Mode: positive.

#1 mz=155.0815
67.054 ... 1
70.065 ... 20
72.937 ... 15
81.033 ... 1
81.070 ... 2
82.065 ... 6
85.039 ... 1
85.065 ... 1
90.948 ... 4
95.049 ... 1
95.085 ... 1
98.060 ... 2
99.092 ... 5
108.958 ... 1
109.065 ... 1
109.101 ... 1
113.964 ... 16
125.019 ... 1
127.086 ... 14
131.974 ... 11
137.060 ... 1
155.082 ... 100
[M+H]+ of C7H10N2O2; probably Cyclo-prolylglycine, O=C1NCC(=O)N2CCCC12 or a near isomer. tR 2.0 min.

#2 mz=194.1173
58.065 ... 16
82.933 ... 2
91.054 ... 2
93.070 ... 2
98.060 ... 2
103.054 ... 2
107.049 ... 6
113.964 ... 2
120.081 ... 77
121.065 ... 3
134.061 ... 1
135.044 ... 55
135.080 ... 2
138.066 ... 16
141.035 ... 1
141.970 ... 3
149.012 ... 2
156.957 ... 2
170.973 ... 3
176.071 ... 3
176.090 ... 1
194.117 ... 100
Likely formula C11H15NO2 ([M+H]+, ion C11H16NO2+). tR 2.0 min.
Peak assignments: 58.065 C3H8N+; 107.049 C7H7O+ loss of C4H9NO; 120.081 C8H10N+ loss of C3H6O2; 135.044 C8H7O2+ loss of C3H9N; 194.117 C11H16NO2+ precursor
Possible structures for C11H15NO2 [M+H]+ (probability): 0.25 3,4-Methylenedioxy-N-methylamphetamine (MDMA), CNC(C)Cc1ccc2c(c1)OCO2; 0.75 none of these

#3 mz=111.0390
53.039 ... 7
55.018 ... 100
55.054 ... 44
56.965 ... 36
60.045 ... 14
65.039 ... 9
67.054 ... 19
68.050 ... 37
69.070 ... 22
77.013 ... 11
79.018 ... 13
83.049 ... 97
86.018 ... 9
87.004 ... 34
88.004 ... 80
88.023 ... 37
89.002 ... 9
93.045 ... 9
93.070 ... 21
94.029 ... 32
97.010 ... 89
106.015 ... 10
Small ions: 60.045 C2H6NO+. No confident formula. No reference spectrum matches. tR 2.0 min.

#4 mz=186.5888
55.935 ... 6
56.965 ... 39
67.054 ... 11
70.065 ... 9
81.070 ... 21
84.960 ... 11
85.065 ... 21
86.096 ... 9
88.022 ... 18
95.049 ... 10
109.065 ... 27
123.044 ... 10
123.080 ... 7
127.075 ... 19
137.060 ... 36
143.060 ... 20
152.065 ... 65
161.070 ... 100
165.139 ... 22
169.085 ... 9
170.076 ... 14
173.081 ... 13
No confident formula. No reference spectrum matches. tR 2.0 min.

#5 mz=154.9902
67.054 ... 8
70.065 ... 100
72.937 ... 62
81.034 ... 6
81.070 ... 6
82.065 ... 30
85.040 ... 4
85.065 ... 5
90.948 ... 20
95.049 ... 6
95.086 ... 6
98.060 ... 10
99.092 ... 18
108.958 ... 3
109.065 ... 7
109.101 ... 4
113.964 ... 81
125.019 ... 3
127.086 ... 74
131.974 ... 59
Likely iron adduct ion: FeC4H7N2O+. tR 2.1 min.

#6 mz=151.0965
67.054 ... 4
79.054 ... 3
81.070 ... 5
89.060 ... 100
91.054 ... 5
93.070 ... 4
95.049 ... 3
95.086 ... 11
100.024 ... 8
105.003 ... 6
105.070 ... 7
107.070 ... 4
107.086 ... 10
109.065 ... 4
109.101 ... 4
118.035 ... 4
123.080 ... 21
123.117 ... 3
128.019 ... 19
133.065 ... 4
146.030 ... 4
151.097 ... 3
[M+H]+ of C6H14O4; a weak lead is Triethylene glycol, OCCOCCOCCO or something close to it. Class: Organooxygen compounds. tR 2.1 min.
Peak assignments: 89.060 C4H9O2+ loss of C2H6O2; 151.097 C6H15O4+ precursor
Possible structures for C6H14O4 [M+H]+ (probability): 0.45 Triethylene glycol, OCCOCCOCCO; 0.55 none of these

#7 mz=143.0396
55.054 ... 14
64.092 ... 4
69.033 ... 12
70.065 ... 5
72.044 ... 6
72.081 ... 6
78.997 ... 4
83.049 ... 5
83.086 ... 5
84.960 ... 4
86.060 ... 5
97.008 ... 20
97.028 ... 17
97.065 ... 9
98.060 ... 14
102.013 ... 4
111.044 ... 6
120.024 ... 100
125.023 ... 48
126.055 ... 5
Small ions: 98.060 C5H8NO+, 97.065 C6H9O+, 72.044 C3H6NO+, 70.065 C4H8N+, 69.033 C4H5O+. No confident formula. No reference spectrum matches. tR 2.1 min.

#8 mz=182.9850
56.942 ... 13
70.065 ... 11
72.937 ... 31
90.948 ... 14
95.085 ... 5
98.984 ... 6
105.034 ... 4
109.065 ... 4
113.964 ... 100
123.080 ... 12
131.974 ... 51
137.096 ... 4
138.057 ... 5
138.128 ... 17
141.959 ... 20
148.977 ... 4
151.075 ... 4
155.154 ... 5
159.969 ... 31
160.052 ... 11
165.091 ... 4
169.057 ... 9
Reads as inorganic or metal-containing ion. tR 2.1 min.

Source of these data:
Source given for the study: community of bacterial strains
Instrument: Q Exactive Plus
Study design: Bacterial strains were isolated from the Neptune's Cup sponge Cliona patera, grown in marine broth and extracted with ethyl acetate. Extracts of quorum sensing inhibitory strains were profiled by LC-MS/MS molecular networking to compare their chemistry.
Sample metadata: method: Q Exactive Plus, C18, positive mode; material: bacterial culture ethyl acetate extract; medium: marine broth; setting: sponge outer cup; extract: ethyl acetate
Study: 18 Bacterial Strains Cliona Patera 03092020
Tags: bacteria, marine, cliona patera
